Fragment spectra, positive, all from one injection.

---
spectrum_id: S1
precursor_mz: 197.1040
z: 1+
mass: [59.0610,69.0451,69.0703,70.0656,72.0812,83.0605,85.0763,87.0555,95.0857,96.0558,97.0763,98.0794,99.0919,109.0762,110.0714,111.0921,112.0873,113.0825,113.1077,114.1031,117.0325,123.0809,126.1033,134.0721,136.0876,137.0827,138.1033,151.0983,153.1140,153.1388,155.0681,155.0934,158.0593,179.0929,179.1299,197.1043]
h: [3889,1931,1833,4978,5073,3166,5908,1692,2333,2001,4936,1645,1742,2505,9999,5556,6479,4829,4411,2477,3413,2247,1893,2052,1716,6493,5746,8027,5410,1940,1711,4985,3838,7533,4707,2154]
assignment: ["C2H7N2+","C3H5N2+","C5H9+","C4H8N+","C4H10N+","C4H7N2+","C4H9N2+","C3H7N2O+",null,"C4H6N3+","C5H9N2+",null,"C5H11N2+ (C3H2N2O2 lost)","C6H9N2+ (C2H4N2O2 lost)","C5H8N3+ (C3H5NO2 lost)","C6H11N2+ (C2H2N2O2 lost)","C5H10N3+ (C3H3NO2 lost)","C4H9N4+ (C4H4O2 lost)","C6H13N2+ (C2N2O2 lost)","C5H12N3+ (C3HNO2 lost)",null,null,"C6H12N3+ (C2HNO2 lost)","C7H8N3+ (CH5NO2 lost)","C7H10N3+ (CH3NO2 lost)","C6H9N4+ (C2H4O2 lost)","C7H12N3+ (CHNO2 lost)","C7H11N4+ (CH2O2 lost)","C7H13N4+ (CO2 lost)",null,null,"C6H11N4O+ (C2H2O lost)",null,"C8H11N4O+ (H2O lost)",null,"C8H13N4O2+ (precursor)"]
Result: Ion formula probably C8H13N4O2+. Estimated probability 0.72. RT = 7.5 min

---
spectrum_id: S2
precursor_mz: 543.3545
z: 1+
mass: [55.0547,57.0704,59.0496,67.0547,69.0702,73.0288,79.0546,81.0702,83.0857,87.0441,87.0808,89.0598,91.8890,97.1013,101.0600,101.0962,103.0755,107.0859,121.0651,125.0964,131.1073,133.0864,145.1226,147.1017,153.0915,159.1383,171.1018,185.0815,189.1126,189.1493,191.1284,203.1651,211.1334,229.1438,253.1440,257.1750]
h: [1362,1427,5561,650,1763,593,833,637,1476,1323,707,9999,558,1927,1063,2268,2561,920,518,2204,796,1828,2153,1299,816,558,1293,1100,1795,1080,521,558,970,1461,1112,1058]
assignment: ["C4H7+","C4H9+","C3H7O+","C5H7+","C5H9+","C3H5O2+","C6H7+","C6H9+","C6H11+","C4H7O2+","C5H11O+",null,null,"C7H13+","C5H9O2+","C6H13O+","C5H11O2+","C8H11+","C8H9O+","C8H13O+","C7H15O2+",null,"C8H17O2+","C7H15O3+","C9H13O2+","C9H19O2+",null,null,null,"C10H21O3+",null,"C11H23O3+",null,null,null,null]
Result: Ion formula probably C26H53N2NaO6P+. This ion alone may not settle the call. Estimated probability 0.57. RT = 5.3 min

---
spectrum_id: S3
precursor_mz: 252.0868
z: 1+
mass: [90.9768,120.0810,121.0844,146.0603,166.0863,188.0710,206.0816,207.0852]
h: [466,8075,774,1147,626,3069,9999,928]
assignment: [null,"C8H10N+ phenylalanine immonium",null,"C9H8NO+","C9H12NO2+ (piece *NC(Cc1ccccc1)C(=O)O)","C11H10NO2+ (CH2O2 + H2O lost)","C11H12NO3+ (CH2O2 lost)",null]
Result: [M+H]+ of C12H13NO5, probably n-carboxyacetyl-d-phenylalanine, O=C(O)CC(=O)NC(Cc1ccccc1)C(=O)O. Likely class: Carboxylic acids and derivatives. Estimated probability 0.75. RT = 2.6 min.
Chance of each structure for C12H13NO5 [M+H]+: n-carboxyacetyl-d-phenylalanine, O=C(O)CC(=O)NC(Cc1ccccc1)C(=O)O: 0.75; other: 0.25

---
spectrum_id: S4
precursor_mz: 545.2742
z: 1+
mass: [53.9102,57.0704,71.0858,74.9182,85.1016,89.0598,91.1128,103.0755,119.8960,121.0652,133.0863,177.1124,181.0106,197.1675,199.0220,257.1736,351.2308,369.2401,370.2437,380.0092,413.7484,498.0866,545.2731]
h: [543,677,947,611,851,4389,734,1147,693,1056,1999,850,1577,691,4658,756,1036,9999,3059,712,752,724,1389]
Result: By mass alone: 133.0863 C6H13O3+, 121.0652 C8H9O+, 103.0755 C5H11O2+, 89.0598 C4H9O2+, 85.1016 C6H13+, 71.0858 C5H11+, 57.0704 C4H9+. RT = 5.7 min

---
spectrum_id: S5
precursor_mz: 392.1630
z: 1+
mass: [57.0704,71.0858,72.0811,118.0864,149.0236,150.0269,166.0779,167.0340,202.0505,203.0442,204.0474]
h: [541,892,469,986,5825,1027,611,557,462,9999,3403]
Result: By mass alone: 118.0864 C5H12NO2+, 71.0858 C5H11+, 57.0704 C4H9+. RT = 3.9 min

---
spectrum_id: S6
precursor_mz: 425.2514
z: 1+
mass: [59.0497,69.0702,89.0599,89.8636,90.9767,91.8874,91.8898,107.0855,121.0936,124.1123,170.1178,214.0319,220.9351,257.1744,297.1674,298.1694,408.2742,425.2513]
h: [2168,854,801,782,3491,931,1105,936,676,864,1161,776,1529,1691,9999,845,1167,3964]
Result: By mass alone: 170.1178 C9H16NO2+, 124.1123 C8H14N+, 107.0855 C8H11+, 89.0599 C4H9O2+, 69.0702 C5H9+, 59.0497 C3H7O+. RT = 5.3 min

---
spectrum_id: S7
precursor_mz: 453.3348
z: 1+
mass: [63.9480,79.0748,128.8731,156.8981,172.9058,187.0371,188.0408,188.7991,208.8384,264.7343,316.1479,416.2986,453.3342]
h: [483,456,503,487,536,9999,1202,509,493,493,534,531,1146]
assignment: [null,null,null,null,null,"C9H8NaO3+",null,null,null,null,null,null,"C28H46NaO3+ (precursor)"]
Result: C28H46NaO3+; most likely C28H46O3 as [M+Na]+. No structure assigned. This ion alone may not settle the call. Estimated probability 0.71. RT = 8.1 min

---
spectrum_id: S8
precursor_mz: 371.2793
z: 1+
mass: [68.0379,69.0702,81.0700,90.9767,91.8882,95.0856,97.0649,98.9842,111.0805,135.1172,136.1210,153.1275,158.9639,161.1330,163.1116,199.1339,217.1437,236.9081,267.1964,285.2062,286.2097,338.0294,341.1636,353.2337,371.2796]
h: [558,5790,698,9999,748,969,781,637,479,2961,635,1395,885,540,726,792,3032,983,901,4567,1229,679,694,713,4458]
assignment: [null,"C5H9+","C6H9+",null,null,"C7H11+","C6H9O+",null,"C7H11O+","C10H15+",null,"C10H17O+",null,"C12H17+","C11H15O+","C11H19O3+","C11H21O4+",null,"C16H27O3+","C16H29O4+ (C5H10O lost)",null,null,null,null,"C21H39O5+ (precursor)"]
Result: C21H39O5+; most likely C21H38O5 as [M+H]+. No structure assigned. This scan alone may not settle the call. Estimated probability 0.76. RT = 5.1 min

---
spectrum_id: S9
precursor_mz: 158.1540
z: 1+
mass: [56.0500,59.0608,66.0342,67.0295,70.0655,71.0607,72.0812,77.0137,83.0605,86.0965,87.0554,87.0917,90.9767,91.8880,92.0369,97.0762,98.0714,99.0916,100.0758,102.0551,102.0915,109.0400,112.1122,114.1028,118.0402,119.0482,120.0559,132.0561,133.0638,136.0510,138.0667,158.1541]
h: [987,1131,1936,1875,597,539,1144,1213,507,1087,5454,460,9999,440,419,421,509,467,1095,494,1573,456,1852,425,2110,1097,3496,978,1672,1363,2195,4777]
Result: C9H20NO+; most likely C9H19NO as [M+H]+. No structure assigned. Some main peaks are unassigned, so the spectrum may be mixed. RT = 7.3 min

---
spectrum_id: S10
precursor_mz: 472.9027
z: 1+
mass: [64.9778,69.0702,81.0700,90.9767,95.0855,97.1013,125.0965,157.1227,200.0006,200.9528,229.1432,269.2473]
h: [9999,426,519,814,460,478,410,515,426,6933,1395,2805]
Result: By mass alone: 157.1227 C9H17O2+, 81.0700 C6H9+. RT = 7.1 min

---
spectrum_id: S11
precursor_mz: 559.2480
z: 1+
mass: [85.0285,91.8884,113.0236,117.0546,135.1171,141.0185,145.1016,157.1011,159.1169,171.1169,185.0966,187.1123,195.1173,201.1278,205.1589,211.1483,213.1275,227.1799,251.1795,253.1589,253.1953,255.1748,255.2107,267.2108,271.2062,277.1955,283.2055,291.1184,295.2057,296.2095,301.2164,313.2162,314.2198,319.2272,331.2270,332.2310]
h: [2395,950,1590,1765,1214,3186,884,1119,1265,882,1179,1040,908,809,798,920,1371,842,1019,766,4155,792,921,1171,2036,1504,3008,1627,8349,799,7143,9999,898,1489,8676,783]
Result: Ranked ion formulas (unconfirmed): C37H35O5+, score 0.66; C29H39N2O7S+, score 0.11. The first would be C37H34O5 as [M+H]+. Under C37H35O5+: fragment formulas: 295.2057 C21H27O+, 277.1955 C21H25+, 255.1748 C18H23O+, 253.1953 C19H25+, 253.1589 C18H21O+, 251.1795 C19H23+, 227.1799 C17H23+, 213.1275 C15H17O+, 211.1483 C16H19+, 205.1589 C14H21O+, 201.1278 C14H17O+, 195.1173 C15H15+, 187.1123 C13H15O+, 185.0966 C13H13O+, 171.1169 C13H15+, 159.1169 C12H15+, 157.1011 C12H13+, 145.1016 C11H13+, 141.0185 C6H5O4+, 135.1171 C10H15+, 117.0546 C5H9O3+, 113.0236 C5H5O3+, 85.0285 C4H5O2+. RT = 3.3 min

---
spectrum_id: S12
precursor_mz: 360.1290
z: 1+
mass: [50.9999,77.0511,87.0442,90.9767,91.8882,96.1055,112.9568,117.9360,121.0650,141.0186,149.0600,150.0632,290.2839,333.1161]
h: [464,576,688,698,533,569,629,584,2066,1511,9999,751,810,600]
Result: By mass alone: 141.0186 C6H5O4+, 121.0650 C8H9O+, 87.0442 C4H7O2+. Ranked ion formulas (unconfirmed): C15H22NO9+, score 0.37. RT = 2.1 min

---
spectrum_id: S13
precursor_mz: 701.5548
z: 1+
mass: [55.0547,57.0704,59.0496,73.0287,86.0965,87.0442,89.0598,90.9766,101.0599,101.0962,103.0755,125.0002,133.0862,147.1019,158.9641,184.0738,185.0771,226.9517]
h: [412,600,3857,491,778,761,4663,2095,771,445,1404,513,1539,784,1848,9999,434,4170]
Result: By mass alone: 147.1019 C7H15O3+, 133.0862 C6H13O3+, 103.0755 C5H11O2+, 101.0599 C5H9O2+, 89.0598 C4H9O2+, 87.0442 C4H7O2+, 86.0965 C5H12N+, 59.0496 C3H7O+, 57.0704 C4H9+. RT = 6.9 min

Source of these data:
Organism or sample type: Homo sapiens
Instrument: Q Exactive
Study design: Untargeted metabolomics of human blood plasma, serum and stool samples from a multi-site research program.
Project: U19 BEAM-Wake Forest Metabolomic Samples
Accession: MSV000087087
